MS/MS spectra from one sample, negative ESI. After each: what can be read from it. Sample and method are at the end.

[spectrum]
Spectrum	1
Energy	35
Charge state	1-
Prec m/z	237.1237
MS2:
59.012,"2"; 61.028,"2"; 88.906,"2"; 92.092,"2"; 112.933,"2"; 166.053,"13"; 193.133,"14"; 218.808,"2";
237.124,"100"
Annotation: Ion formula probably C12H17N2O3-. This scan alone may not settle the call. Retention 1322 s.

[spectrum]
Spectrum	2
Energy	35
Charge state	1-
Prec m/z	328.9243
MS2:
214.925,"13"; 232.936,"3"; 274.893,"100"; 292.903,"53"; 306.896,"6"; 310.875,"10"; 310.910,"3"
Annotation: Reads as inorganic or metal-containing ion. Retention 1322 s.

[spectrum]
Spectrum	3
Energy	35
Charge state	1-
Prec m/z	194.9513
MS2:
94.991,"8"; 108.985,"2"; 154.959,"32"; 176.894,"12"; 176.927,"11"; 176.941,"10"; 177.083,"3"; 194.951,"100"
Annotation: Reads as inorganic or metal-containing ion. Retention 1326 s.

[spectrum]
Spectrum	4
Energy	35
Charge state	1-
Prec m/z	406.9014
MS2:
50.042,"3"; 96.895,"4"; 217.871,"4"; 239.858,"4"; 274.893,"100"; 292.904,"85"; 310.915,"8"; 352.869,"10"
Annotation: Reads as inorganic or metal-containing ion. Retention 1329 s.

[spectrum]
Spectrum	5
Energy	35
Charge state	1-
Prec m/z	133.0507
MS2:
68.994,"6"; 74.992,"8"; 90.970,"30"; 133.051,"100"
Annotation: Ion formula C5H9O4-; adduct and structure open. This scan alone may not settle the call. Retention 1332 s.

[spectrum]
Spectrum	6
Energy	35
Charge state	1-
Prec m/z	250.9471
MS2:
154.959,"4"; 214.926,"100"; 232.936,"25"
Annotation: Reads as inorganic or metal-containing ion. Retention 1336 s.

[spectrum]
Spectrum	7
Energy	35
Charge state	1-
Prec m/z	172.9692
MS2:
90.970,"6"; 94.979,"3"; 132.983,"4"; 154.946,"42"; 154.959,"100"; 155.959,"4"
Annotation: Reads as inorganic or metal-containing ion. Retention 1339 s.

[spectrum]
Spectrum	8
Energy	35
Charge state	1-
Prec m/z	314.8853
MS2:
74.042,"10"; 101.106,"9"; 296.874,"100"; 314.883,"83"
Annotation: Reads as inorganic or metal-containing ion. This scan alone may not settle the call. Retention 1340 s.

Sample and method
Sample origin: Mus musculus
Acquired on: Thermo Q Exactive Orbitrap
Preparation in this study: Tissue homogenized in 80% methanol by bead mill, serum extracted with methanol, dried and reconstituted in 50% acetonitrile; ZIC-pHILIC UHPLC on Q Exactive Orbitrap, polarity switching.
Sample metadata: material: fetal brain; time: embryonic day 15; genotype: wild type dam; treatment: 13C-glucose infusion of dam for 3 hours; health: normal pregnancy (euglycemic)
Dataset: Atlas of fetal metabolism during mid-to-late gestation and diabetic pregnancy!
